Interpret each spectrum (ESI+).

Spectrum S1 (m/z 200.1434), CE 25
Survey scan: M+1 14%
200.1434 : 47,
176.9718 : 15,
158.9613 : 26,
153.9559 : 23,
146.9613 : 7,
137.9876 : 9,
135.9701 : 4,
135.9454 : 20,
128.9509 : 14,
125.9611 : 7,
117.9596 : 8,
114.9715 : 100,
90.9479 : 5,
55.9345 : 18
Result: Reads as inorganic or metal-containing ion. Estimated probability 0.80. tR 759 s.

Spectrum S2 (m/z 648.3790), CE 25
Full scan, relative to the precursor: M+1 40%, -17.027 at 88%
324.2808 : 20 = C24H36+•,
274.3257 : 19,
202.0777 : 65,
169.2028 : 19,
155.0703 : 28 = C8H11O3+,
150.9401 : 28,
150.9341 : 36,
133.0858 : 100 = C6H13O3+,
129.9799 : 22,
118.0202 : 21,
111.0441 : 25 = C6H7O2+,
89.0597 : 87 = C4H9O2+
Result: Ion C28H58NO15+, likely [M+NH4]+ of C28H54O15; structure open. This scan alone may not settle the call. Estimated probability 0.79. tR 761 s.
Chance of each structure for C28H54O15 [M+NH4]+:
  O=C(O)CCCCC(=O)OCCOCCOCCOCCOCCOCCOCCOCCOCCOCCOCCO, p=14%
  OCCOCCOCCOCCOCCOCCOC1COC2C(OCCOCCOCCOCCOCCO)COC12 (in silico), p=4%
  something else, p=82%

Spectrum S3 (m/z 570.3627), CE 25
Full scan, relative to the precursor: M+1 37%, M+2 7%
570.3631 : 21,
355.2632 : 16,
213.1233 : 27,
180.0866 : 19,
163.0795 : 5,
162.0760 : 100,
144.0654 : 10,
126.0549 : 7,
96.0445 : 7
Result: Small ions: 162.0760 C6H12NO4+, 144.0654 C6H10NO3+, 126.0549 C6H8NO2+, 96.0445 C5H6NO+. No confident formula. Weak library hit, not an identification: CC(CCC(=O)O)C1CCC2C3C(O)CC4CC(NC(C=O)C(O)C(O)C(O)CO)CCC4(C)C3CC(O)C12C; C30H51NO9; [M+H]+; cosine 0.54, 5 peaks. tR 761 s.

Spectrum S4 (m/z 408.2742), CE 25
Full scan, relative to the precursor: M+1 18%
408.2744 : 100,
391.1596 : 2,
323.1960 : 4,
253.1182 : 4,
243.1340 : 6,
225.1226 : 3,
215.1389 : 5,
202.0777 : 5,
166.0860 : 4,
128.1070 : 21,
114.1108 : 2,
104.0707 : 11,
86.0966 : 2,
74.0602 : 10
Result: Tentative formulas, best first: C23H38NO5+, score 0.65. If C23H38NO5+: assigned ions: 166.0860 C9H12NO2+, 128.1070 C7H14NO+, 104.0707 C4H10NO2+, 86.0966 C5H12N+, 74.0602 C3H8NO+. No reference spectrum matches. tR 762 s.

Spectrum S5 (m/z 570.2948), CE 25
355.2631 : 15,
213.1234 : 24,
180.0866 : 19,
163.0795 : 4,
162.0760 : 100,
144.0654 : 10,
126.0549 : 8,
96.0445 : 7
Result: Small ions: 162.0760 C6H12NO4+, 144.0654 C6H10NO3+, 126.0549 C6H8NO2+, 96.0445 C5H6NO+. No confident formula. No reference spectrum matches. The spectrum may be mixed. tR 762 s.

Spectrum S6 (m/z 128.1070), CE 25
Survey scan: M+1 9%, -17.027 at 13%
128.1069 : 100 = precursor,
124.1256 : 9,
112.9886 : 6,
100.0756 : 22 = C5H10NO+,
86.0964 : 27 = C5H12N+,
86.0600 : 48 = C4H8NO+,
85.0069 : 6,
83.0855 : 7 = C6H11+,
82.0651 : 41 = C5H8N+,
81.0698 : 8 = C6H9+,
55.0543 : 13 = C4H7+,
54.0263 : 7
Result: Ion C7H14NO+, likely [M+H]+ of C7H13NO; structure open. Estimated probability 0.82. tR 762 s.

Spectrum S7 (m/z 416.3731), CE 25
398.2904 : 53,
321.2056 : 41,
237.1847 : 72,
219.1744 : 65 = C15H23O+,
202.0777 : 100,
191.1795 : 38 = C14H23+,
149.1326 : 86 = C11H17+,
147.1171 : 39 = C11H15+,
143.1064 : 97 = C8H15O2+,
133.0858 : 78,
125.0962 : 72 = C8H13O+,
123.1170 : 40 = C9H15+,
89.0598 : 63,
85.0285 : 80 = C4H5O2+
Result: Ion formula probably C24H50NO4+. Estimated probability 0.76. The spectrum may be mixed. tR 763 s.
Chance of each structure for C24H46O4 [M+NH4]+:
  3-hexadecanoyloxyoctanoic acid, CCCCCCCCCCCCCCCC(=O)OC(CCCCC)CC(=O)O, p=10%
  Dilauroyl peroxide, CCCCCCCCCCCC(=O)OOC(=O)CCCCCCCCCCC, p=9%
  3-acetyloxydocosanoic acid, CCCCCCCCCCCCCCCCCCCC(CC(=O)O)OC(C)=O, p=5%
  3-decanoyloxytetradecanoic acid, CCCCCCCCCCCC(CC(=O)O)OC(=O)CCCCCCCCC, p=4%
  CCCCCCCCCCCCCCCC(=O)OC(C)CCCCCC(=O)O (in silico), p=3%
  something else, p=69%

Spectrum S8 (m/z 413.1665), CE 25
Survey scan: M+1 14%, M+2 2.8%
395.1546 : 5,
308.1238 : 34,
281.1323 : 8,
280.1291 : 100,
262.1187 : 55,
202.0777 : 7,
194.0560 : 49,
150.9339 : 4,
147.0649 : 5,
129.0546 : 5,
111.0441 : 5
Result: Tentative formulas, best first: C17H25N4O8+, score 0.68. The first would be C17H24N4O8 as [M+H]+. If C17H25N4O8+: fragments: 395.1546 C17H23N4O7+, 308.1238 C14H18N3O5+, 280.1291 C13H18N3O4+, 262.1187 C13H16N3O3+, 194.0560 C8H8N3O3+, 147.0649 C6H11O4+, 129.0546 C6H9O3+, 111.0441 C6H7O2+. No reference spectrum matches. tR 763 s.

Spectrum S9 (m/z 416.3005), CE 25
416.3006 : 100 = precursor,
398.2910 : 5 = C22H40NO5+,
393.0742 : 3,
334.1396 : 2,
219.1740 : 4 = C15H23O+,
202.0777 : 5,
149.1323 : 4 = C11H17+,
143.1065 : 4 = C8H15O2+,
133.1014 : 2 = C10H13+,
133.0860 : 4,
125.0958 : 3 = C8H13O+,
95.0857 : 2 = C7H11+,
89.0597 : 6,
85.0284 : 3 = C4H5O2+
Result: Ion formula probably C22H42NO6+. Estimated probability 0.77. The spectrum may be mixed. tR 763 s.

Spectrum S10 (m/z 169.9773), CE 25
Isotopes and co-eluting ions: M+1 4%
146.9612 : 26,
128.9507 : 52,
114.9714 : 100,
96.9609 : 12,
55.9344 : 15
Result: Reads as inorganic or metal-containing ion. Estimated probability 0.80. tR 765 s.

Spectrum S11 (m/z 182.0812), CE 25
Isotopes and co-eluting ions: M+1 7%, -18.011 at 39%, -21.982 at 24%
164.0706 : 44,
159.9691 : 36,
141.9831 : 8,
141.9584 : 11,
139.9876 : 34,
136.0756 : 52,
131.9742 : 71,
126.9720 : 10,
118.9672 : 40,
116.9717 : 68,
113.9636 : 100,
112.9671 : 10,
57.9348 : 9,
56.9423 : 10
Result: Ion formula probably C9H12NO3+. This scan alone may not settle the call. Some main peaks are unassigned, so the spectrum may be mixed. tR 766 s.

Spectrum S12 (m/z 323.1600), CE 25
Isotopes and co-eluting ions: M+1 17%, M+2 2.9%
183.0845 : 8,
182.0811 : 100 = C9H12NO3+,
165.0740 : 6,
164.0706 : 86 = C9H10NO2+,
136.0757 : 6 = C8H10NO+,
124.0757 : 24 = C7H10NO+
Result: Ion formula probably C16H23N2O5+. Estimated probability 0.51. tR 766 s.

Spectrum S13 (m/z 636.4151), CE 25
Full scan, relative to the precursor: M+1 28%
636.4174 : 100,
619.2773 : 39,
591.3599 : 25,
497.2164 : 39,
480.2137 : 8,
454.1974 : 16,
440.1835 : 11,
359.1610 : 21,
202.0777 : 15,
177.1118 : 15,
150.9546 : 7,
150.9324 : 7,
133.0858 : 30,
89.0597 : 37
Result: Ion formula probably C28H62NO14+. This spectrum alone may not be enough to confirm it. tR 767 s.

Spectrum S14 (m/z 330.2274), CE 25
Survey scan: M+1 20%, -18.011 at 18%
330.2274 : 100 = precursor,
307.2115 : 7,
271.1537 : 7 = C14H23O5+,
239.1129 : 9,
202.0777 : 5,
171.0140 : 16,
155.0191 : 2,
127.1118 : 29 = C8H15O+,
110.1046 : 2,
109.1013 : 43 = C8H13+,
98.9842 : 9,
85.0286 : 6 = C4H5O2+,
67.0544 : 3 = C5H7+,
60.0810 : 4 = C3H10N+
Result: Ion formula probably C17H32NO5+. This spectrum alone may not be enough to confirm it. Estimated probability 0.83. tR 772 s.

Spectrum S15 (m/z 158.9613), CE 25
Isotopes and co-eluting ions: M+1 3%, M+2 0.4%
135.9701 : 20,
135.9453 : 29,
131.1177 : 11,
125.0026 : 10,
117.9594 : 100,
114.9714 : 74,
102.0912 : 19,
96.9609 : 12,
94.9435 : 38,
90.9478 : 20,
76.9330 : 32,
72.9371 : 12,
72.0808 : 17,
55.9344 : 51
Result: Reads as inorganic or metal-containing ion. Estimated probability 0.80. tR 773 s.

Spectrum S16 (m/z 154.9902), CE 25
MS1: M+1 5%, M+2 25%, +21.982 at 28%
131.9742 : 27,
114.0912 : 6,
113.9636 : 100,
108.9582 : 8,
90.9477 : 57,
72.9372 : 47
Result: Reads as inorganic or metal-containing ion. Estimated probability 0.80. tR 774 s.

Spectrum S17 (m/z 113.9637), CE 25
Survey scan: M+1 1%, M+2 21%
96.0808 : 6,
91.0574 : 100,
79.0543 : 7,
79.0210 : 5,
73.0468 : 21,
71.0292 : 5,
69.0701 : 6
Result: No confident formula. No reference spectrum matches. tR 775 s.

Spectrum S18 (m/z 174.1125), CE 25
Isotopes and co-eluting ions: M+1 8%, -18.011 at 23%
146.0810 : 21 = C6H12NO3+,
132.1019 : 30 = C6H14NO2+,
128.1069 : 26 = C7H14NO+,
118.0651 : 7,
86.0964 : 100 = C5H12N+
Result: [M+H]+ of C8H15NO3; a weak lead is N-acetyl-l-leucine, CC(=O)NC(CC(C)C)C(=O)O or something close to it. Class: Carboxylic acids and derivatives. Estimated probability 0.61. tR 775 s.
Chance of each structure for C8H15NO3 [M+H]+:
  N-acetyl-l-leucine, CC(=O)NC(CC(C)C)C(=O)O, p=61%
  N-Acetyl-allo-isoleucine, CCC(C)C(NC(C)=O)C(=O)O, p=6%
  N-acetyl-d-norleucine, CCCCC(NC(C)=O)C(=O)O, p=6%
  something else, p=27%

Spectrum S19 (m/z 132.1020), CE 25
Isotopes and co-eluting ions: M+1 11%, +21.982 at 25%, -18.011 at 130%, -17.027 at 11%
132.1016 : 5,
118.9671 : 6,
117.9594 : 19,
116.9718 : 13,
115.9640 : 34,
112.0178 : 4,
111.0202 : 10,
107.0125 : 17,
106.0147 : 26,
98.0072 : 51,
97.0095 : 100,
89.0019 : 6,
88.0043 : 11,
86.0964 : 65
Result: Ion C6H14NO2+, likely [M+H]+ of C6H13NO2; structure open. Some main peaks are unassigned, so the spectrum may be mixed. tR 775 s.

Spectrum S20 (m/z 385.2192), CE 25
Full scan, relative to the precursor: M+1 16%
385.2200 : 79 = precursor,
325.1873 : 100 = C15H25N4O4+,
282.1815 : 17 = C14H24N3O3+,
279.1817 : 13 = C14H23N4O2+,
263.1276 : 27,
254.1863 : 23 = C13H24N3O2+,
254.1248 : 23 = C10H16N5O3+,
245.1859 : 26 = C12H25N2O3+,
211.1189 : 15 = C9H15N4O2+,
202.0777 : 11,
168.1131 : 16 = C8H14N3O+,
132.1018 : 14 = C6H14NO2+,
127.1116 : 12 = C8H15O+,
86.0964 : 46 = C5H12N+
Result: Ion formula probably C16H29N6O5+. Estimated probability 0.50. tR 776 s.

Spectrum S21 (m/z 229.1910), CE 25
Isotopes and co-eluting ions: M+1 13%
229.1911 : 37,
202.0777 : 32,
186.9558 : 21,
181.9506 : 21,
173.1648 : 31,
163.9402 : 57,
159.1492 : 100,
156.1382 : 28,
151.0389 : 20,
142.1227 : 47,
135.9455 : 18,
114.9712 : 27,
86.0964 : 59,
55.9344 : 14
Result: Ion C12H25N2O2+, likely [M+H]+ of C12H24N2O2; structure open. tR 776 s.

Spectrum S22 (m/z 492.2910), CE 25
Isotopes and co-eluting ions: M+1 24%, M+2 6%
492.2928 : 49 = precursor,
408.2497 : 19 = C21H34N3O5+,
373.2538 : 20,
372.2498 : 100 = C18H34N3O5+,
330.2383 : 19 = C16H32N3O4+,
311.1970 : 35 = C16H27N2O4+,
255.1704 : 79 = C13H23N2O3+,
231.1705 : 18 = C11H23N2O3+,
227.1756 : 95 = C12H23N2O2+,
213.1598 : 42 = C11H21N2O2+,
202.0777 : 20,
185.1649 : 26 = C10H21N2O+,
114.0913 : 49 = C6H12NO+,
86.0964 : 21 = C5H12N+
Result: Ion C22H42N3O9+, likely [M+H]+ of C22H41N3O9; structure open. Estimated probability 0.75. tR 777 s.

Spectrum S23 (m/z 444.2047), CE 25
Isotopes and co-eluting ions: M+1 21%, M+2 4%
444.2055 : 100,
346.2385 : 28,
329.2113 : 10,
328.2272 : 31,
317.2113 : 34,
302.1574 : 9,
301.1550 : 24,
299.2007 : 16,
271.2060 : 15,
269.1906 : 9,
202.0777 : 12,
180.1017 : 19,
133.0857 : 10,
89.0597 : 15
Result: Small ions: 133.0857 C6H13O3+, 89.0597 C4H9O2+. Often a marker: 133.0857 (polyethylene glycol unit), 89.0597 (polyethylene glycol unit); isomers are possible. No confident formula. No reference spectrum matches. tR 779 s.

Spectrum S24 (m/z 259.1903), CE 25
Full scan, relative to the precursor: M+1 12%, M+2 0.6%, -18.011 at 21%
249.7916 : 10,
217.9569 : 21,
212.9514 : 27,
208.1984 : 10,
202.0777 : 25,
194.9406 : 17,
147.0651 : 70 = C6H11O4+,
130.0580 : 10,
129.1225 : 9,
129.0546 : 100 = C6H9O3+,
111.0441 : 93 = C6H7O2+,
101.0597 : 91 = C5H9O2+,
71.0855 : 30 = C5H11+,
57.0700 : 24 = C4H9+
Result: [M+H]+ of C14H26O4; probably Mono(2-ethylhexyl) adipate, CCCCC(CC)COC(=O)CCCCC(=O)O or a near isomer. Estimated probability 0.80. tR 782 s.
Chance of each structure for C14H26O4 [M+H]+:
  Mono(2-ethylhexyl) adipate, CCCCC(CC)COC(=O)CCCCC(=O)O, p=20%
  Diisobutyl adipate, CC(C)COC(=O)CCCCC(=O)OCC(C)C, p=4%
  something else, p=76%

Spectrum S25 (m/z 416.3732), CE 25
301.1551 : 100,
241.1184 : 68,
237.1845 : 99,
202.0777 : 72,
201.1639 : 40 = C15H21+,
191.1797 : 45 = C14H23+,
180.1018 : 72,
135.1168 : 82 = C10H15+,
123.1168 : 46 = C9H15+,
121.1011 : 66 = C9H13+,
109.1012 : 79 = C8H13+,
95.0857 : 62 = C7H11+,
85.0285 : 77 = C4H5O2+,
81.0697 : 36 = C6H9+
Result: Ion formula probably C24H50NO4+. This scan alone may not settle the call. Estimated probability 0.70. The spectrum may be mixed. tR 786 s.

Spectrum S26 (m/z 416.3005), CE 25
416.3004 : 100 = precursor,
301.1548 : 4,
241.1184 : 3,
237.1847 : 4 = C15H25O2+,
202.0777 : 3,
191.1790 : 2 = C14H23+,
180.1022 : 3 = C10H14NO2+,
135.1169 : 2 = C10H15+,
133.0859 : 3,
121.1013 : 3 = C9H13+,
109.1013 : 4 = C8H13+,
95.0856 : 4 = C7H11+,
85.0285 : 5 = C4H5O2+,
81.0700 : 3 = C6H9+
Result: Tentatively the lipid CAR 15:1;O2 (C22H41NO6, [M+H]+). This spectrum alone may not be enough to confirm it. Estimated probability 0.51. The spectrum may be mixed. tR 787 s.

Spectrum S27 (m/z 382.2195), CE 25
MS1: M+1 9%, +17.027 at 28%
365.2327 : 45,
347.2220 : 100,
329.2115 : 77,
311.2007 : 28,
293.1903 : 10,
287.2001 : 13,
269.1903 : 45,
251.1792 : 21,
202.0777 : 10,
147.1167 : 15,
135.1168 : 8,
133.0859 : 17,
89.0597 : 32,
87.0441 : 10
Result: Small ions: 147.1167 C11H15+, 135.1168 C10H15+, 133.0859 C6H13O3+, 89.0597 C4H9O2+, 87.0441 C4H7O2+. Often a marker: 133.0859 (polyethylene glycol unit), 89.0597 (polyethylene glycol unit); isomers are possible. No confident formula. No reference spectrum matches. tR 788 s.

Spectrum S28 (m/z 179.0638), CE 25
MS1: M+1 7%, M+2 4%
179.0636 : 100 = precursor,
164.0403 : 12 = C8H8N2S+•,
155.9747 : 2,
147.0804 : 4,
139.0755 : 1,
136.0216 : 6 = C7H6NS+,
135.0141 : 1,
132.9587 : 1,
127.9800 : 1,
119.0857 : 2 = C9H11+,
117.0701 : 1 = C9H9+,
114.9714 : 3,
91.0544 : 5 = C7H7+,
56.9650 : 2
Result: Tentatively N,N-dimethyl-1,3-benzothiazol-2-amine, CN(C)c1nc2ccccc2s1 (C9H10N2S, [M+H]+). Estimated probability 0.54. tR 789 s.
Chance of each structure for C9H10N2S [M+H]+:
  N,N-dimethyl-1,3-benzothiazol-2-amine, CN(C)c1nc2ccccc2s1, p=54%
  something else, p=46%

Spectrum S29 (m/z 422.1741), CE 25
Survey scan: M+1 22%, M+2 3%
302.1579 : 16,
301.1546 : 100 = C17H21N2O3+,
202.0777 : 5,
181.1055 : 5,
180.1018 : 56 = C10H14NO2+,
122.0600 : 7 = C7H8NO+
Result: Ion formula probably C20H28N3O5S+. Estimated probability 0.62. tR 789 s.

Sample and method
Sample origin: Homo sapiens
Instrument: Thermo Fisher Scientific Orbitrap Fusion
Material: infant stool
Extract: methanol
Clinical group: maternal vitamin D deficient (25-D <20 ng/mL)
Sample metadata: vitamin d status: Low; chromatography: Reversed phase; Phenomenex Luna C18 (100 mm x 1 mm, 3-micron, 100 angstrom Pore); sample source: Infant Stool MS Ionization
Dataset: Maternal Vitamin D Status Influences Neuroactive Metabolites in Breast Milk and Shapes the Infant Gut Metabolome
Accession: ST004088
